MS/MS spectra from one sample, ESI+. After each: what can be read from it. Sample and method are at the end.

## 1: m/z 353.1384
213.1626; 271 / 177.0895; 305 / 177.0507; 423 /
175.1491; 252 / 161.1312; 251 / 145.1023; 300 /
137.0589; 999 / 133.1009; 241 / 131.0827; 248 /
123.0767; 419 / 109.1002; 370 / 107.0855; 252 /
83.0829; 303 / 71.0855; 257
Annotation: Ion formula probably C21H21O5+. tR 44 s.

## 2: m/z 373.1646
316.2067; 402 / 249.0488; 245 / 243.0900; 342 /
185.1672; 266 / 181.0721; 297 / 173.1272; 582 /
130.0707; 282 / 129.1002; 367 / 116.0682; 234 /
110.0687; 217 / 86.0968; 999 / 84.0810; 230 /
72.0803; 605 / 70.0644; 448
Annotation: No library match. No confident formula. Low-mass fragments fit 86.0968 C5H12N+, 84.0810 C5H10N+, 72.0803 C4H10N+, 70.0644 C4H8N+. Possible markers: 86.0968 (leucine or isoleucine immonium), 84.0810 (lysine or pipecolate immonium), 70.0644 (proline immonium). tR 26 s.

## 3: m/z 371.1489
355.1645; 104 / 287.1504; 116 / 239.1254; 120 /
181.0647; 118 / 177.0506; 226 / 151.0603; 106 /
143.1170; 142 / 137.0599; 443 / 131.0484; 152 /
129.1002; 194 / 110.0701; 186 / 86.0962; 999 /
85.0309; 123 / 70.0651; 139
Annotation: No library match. No confident formula. Low-mass fragments fit 86.0962 C5H12N+, 70.0651 C4H8N+. Possible markers: 86.0962 (leucine or isoleucine immonium). tR 28 s.

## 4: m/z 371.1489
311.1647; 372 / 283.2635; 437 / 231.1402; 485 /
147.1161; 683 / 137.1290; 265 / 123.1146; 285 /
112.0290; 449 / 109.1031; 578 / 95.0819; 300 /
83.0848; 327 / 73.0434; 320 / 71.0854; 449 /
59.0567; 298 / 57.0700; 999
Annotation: Ion formula probably C21H23O6+. Much of the strong signal is not assigned to this ion. tR 14 s.

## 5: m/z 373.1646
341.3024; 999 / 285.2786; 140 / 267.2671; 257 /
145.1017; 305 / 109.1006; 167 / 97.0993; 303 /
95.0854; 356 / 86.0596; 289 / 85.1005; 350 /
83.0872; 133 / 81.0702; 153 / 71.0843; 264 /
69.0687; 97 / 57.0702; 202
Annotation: Ion formula probably C19H26NaO6+. This spectrum alone may not be enough to confirm it. Much of the strong signal is not assigned to this ion. tR 12 s.

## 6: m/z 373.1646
355.2634; 313 / 341.3046; 999 / 285.2773; 141 /
267.2643; 168 / 137.0603; 266 = C8H9O2+ / 123.1140; 181 /
109.1001; 331 = C8H13+ / 97.1018; 340 = C7H13+ / 95.0853; 231 = C7H11+ /
85.1017; 336 = C6H13+ / 83.0854; 235 = C6H11+ / 81.0695; 265 = C6H9+ /
71.0844; 543 = C5H11+ / 57.0692; 404 = C4H9+
Annotation: C21H25O6+; most likely C21H24O6 as [M+H]+. No structure assigned. A better scan would help confirm this. (p = 0.74). tR 47 s.

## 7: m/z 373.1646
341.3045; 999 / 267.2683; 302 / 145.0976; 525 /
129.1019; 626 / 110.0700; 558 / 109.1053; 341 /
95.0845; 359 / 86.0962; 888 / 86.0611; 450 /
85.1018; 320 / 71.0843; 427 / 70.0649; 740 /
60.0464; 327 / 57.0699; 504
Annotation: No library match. No confident formula. Low-mass fragments fit 95.0845 C7H11+, 86.0962 C5H12N+, 85.1018 C6H13+, 70.0649 C4H8N+, 57.0699 C4H9+. Possible markers: 86.0962 (leucine or isoleucine immonium), 70.0649 (proline immonium). tR 19 s.

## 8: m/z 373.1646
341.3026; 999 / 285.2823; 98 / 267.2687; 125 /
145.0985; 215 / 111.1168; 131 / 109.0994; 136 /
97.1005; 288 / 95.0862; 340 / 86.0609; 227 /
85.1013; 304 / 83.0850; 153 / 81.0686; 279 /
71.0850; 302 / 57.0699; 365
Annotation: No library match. No confident formula. Low-mass fragments fit 111.1168 C8H15+, 97.1005 C7H13+, 95.0862 C7H11+, 85.1013 C6H13+, 83.0850 C6H11+, 71.0850 C5H11+, 57.0699 C4H9+. tR 8 s.

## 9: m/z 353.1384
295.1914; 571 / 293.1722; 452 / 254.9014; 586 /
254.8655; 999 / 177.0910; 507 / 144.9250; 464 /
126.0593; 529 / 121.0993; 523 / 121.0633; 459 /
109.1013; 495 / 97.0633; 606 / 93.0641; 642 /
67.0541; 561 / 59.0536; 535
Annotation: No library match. No confident formula. Low-mass fragments fit 109.1013 C8H13+, 67.0541 C5H7+. tR 9 s.

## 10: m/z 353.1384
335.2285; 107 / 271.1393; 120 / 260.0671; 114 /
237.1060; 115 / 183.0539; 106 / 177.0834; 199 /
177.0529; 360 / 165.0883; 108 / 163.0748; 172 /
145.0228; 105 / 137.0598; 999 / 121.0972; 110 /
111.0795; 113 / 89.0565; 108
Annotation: C21H21O5+; most likely C21H20O5 as [M+H]+. No structure assigned. tR 37 s.

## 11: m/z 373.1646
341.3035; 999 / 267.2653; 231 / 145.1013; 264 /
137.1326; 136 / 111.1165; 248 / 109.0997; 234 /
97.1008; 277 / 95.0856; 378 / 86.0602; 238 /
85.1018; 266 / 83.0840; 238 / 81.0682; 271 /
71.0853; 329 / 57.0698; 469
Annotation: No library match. No confident formula. Low-mass fragments fit 145.1013 C11H13+, 137.1326 C10H17+, 111.1165 C8H15+, 97.1008 C7H13+, 95.0856 C7H11+, 86.0602 C4H8NO+, 85.1018 C6H13+, 71.0853 C5H11+, 57.0698 C4H9+. tR 15 s.

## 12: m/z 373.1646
341.3033; 626 / 177.0563; 697 / 163.0750; 200 = C10H11O2+ /
145.0266; 148 / 137.0592; 999 = C8H9O2+ / 131.0498; 217 /
111.1162; 120 = C8H15+ / 109.1018; 176 = C8H13+ / 97.1002; 199 = C7H13+ /
95.0863; 251 / 83.0851; 141 = C6H11+ / 81.0705; 170 = C6H9+ /
71.0840; 360 / 57.0697; 340 = C4H9+
Annotation: C21H25O6+; most likely C21H24O6 as [M+H]+. No structure assigned. (p = 0.81). tR 40 s.

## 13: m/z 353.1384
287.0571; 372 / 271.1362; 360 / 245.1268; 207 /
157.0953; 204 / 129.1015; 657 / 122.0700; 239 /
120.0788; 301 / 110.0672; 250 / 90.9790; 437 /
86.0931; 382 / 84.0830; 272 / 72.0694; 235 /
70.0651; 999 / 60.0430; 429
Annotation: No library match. No confident formula. Low-mass fragments fit 70.0651 C4H8N+. Possible markers: 70.0651 (proline immonium). tR 20 s.

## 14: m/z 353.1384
335.2366; 63 / 271.1421; 373 / 239.0838; 85 = C19H11+ /
188.0616; 74 / 181.0864; 109 = C10H13O3+ / 177.0556; 87 /
163.1016; 68 / 157.0991; 68 / 138.0635; 170 /
137.0598; 999 = C8H9O2+ / 135.1175; 85 / 122.0338; 63 /
109.0921; 57 / 70.0633; 76
Annotation: C21H21O5+; most likely C21H20O5 as [M+H]+. No structure assigned. (p = 0.78). tR 34 s.
Candidates for C21H20O5 [M+H]+, with the chance of each: COc1cc(C=C2CCC(=Cc3ccc(O)c(OC)c3)C2=O)ccc1O (0.20); something else (0.80)

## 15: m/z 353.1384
335.2358; 104 / 223.1266; 50 / 179.0733; 94 /
177.0904; 268 = C11H13O2+ / 177.0522; 89 / 163.1087; 58 /
163.0712; 125 / 145.0626; 86 / 145.0276; 51 = C9H5O2+ /
138.0637; 73 / 137.1348; 52 / 137.0589; 999 = C8H9O2+ /
123.0749; 87 / 123.0399; 52
Annotation: C21H21O5+; most likely C21H20O5 as [M+H]+. No structure assigned. (p = 0.74). tR 41 s.
Candidates for C21H20O5 [M+H]+, with the chance of each: COc1cc(C=C2CCC(=Cc3ccc(O)c(OC)c3)C2=O)ccc1O (0.09); Lespeflorin G12, COc1ccc2c(c1)OCC1c3cc(O)c4c(c3OC21)C=CC(C)(C)O4 (0.04); something else (0.87)

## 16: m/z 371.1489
356.2610; 102 / 355.2596; 396 / 353.2498; 84 /
283.2610; 64 / 179.0611; 62 / 178.0593; 152 /
177.0541; 999 = C10H9O3+ / 161.1357; 87 / 145.0310; 182 /
137.0602; 288 = C8H9O2+ / 133.0999; 84 = C10H13+ / 95.0882; 66 /
73.0821; 60 / 72.0811; 211
Annotation: Ion formula probably C21H23O6+. (p = 0.85). tR 46 s.

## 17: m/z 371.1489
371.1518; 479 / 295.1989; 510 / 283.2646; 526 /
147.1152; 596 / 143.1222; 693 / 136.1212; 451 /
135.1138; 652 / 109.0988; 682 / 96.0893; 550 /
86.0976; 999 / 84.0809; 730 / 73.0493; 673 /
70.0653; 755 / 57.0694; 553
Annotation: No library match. No confident formula. Low-mass fragments fit 84.0809 C5H10N+, 70.0653 C4H8N+, 57.0694 C4H9+. Possible markers: 84.0809 (lysine or pipecolate immonium), 70.0653 (proline immonium). tR 18 s.

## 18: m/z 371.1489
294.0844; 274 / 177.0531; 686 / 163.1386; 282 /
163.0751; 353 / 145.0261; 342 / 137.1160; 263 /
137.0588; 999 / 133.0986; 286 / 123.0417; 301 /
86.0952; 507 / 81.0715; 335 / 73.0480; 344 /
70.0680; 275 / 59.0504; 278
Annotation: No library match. No confident formula. Low-mass fragments fit 86.0952 C5H12N+. Possible markers: 86.0952 (leucine or isoleucine immonium). tR 35 s.

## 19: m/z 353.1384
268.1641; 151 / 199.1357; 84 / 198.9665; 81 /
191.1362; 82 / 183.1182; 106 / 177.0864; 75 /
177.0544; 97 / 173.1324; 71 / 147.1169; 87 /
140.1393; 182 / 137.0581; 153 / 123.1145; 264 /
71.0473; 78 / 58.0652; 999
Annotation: Ion formula probably C21H21O5+. A better scan would help confirm this. Much of the strong signal is not assigned to this ion. tR 48 s.

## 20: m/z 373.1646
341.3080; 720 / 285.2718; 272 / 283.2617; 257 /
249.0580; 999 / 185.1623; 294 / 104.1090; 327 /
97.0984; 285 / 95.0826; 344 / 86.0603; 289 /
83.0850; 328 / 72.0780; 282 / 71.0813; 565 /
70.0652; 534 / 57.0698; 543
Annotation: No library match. No confident formula. Low-mass fragments fit 86.0603 C4H8NO+, 83.0850 C6H11+, 70.0652 C4H8N+, 57.0698 C4H9+. Possible markers: 70.0652 (proline immonium). tR 22 s.

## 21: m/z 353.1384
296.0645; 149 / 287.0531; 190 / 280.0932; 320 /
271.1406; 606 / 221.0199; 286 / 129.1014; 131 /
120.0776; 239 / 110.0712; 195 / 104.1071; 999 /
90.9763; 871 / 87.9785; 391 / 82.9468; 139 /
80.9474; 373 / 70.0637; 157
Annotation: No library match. No confident formula. Low-mass fragments fit 104.1071 C5H14NO+. Possible markers: 104.1071 (choline). tR 23 s.

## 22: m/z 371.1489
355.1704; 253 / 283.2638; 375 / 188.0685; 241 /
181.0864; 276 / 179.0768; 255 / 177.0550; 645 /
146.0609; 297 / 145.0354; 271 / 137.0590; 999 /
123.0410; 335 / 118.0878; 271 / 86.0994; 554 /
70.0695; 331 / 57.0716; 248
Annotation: Ion formula probably C21H23O6+. Much of the strong signal is not assigned to this ion. tR 32 s.

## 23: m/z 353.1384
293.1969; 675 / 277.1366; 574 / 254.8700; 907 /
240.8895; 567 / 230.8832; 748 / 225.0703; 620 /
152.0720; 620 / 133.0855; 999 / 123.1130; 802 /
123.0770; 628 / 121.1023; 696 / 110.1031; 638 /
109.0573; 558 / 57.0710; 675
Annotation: Ion formula probably C21H21O5+. tR 13 s.

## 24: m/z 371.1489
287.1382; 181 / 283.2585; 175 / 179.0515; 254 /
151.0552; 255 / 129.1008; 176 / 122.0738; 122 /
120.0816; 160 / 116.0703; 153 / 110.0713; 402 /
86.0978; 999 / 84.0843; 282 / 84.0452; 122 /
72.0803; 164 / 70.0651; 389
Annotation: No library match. No confident formula. Low-mass fragments fit 116.0703 C5H10NO2+, 72.0803 C4H10N+, 70.0651 C4H8N+. Possible markers: 70.0651 (proline immonium). tR 25 s.

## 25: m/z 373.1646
341.3044; 999 / 285.2812; 150 / 267.2667; 242 /
137.0589; 179 = C8H9O2+ / 125.1300; 140 / 109.1014; 261 = C8H13+ /
97.0990; 290 / 95.0853; 388 = C7H11+ / 85.1016; 188 = C6H13+ /
83.0846; 176 = C6H11+ / 81.0700; 206 = C6H9+ / 71.0855; 415 = C5H11+ /
69.0699; 152 = C5H9+ / 57.0695; 441 = C4H9+
Annotation: C21H25O6+; most likely C21H24O6 as [M+H]+. No structure assigned. A better scan would help confirm this. (p = 0.75). tR 36 s.

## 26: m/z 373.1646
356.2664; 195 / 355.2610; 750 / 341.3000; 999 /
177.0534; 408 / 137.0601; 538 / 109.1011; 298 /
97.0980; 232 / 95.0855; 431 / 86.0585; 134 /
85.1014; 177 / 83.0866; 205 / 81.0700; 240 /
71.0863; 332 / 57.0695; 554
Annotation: The ion is C21H25O6+. A better scan would help confirm this. tR 43 s.

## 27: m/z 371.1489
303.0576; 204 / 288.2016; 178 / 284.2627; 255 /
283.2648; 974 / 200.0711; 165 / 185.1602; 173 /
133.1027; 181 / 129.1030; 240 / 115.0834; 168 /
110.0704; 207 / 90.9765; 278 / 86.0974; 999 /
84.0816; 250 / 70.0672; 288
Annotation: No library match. No confident formula. Low-mass fragments fit 110.0704 C5H8N3+, 84.0816 C5H10N+. Possible markers: 110.0704 (histidine immonium), 84.0816 (lysine or pipecolate immonium). tR 21 s.

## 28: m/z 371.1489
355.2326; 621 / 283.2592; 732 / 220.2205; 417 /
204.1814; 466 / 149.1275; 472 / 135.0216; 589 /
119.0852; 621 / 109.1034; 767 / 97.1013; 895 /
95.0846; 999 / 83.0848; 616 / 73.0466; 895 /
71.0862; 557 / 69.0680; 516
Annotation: Ion formula probably C21H23O6+. Much of the strong signal is not assigned to this ion. tR 11 s.

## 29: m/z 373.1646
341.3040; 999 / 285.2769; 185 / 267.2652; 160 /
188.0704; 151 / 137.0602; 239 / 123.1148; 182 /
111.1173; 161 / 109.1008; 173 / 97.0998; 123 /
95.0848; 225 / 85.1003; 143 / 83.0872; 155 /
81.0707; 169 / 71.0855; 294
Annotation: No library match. No confident formula. Low-mass fragments fit 137.0602 C8H9O2+, 111.1173 C8H15+, 109.1008 C8H13+, 95.0848 C7H11+, 85.1003 C6H13+, 81.0707 C6H9+, 71.0855 C5H11+. tR 33 s.

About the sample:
Source: Homo sapiens
MS platform: 6520 Quadrupole Time-of-Flight LC/MS
Study design: In vitro metabolism of curcumin by human liver microsomes, analysed by LC-MS to detect curcumin metabolites.
Preparation in this study: Curcumin incubated with human liver microsomes in vitro; analysed by LC-QTOF MS on an Agilent 6520.
Sample: treatment: curcumin; material: human liver microsomes; setting: in vitro incubation
Study: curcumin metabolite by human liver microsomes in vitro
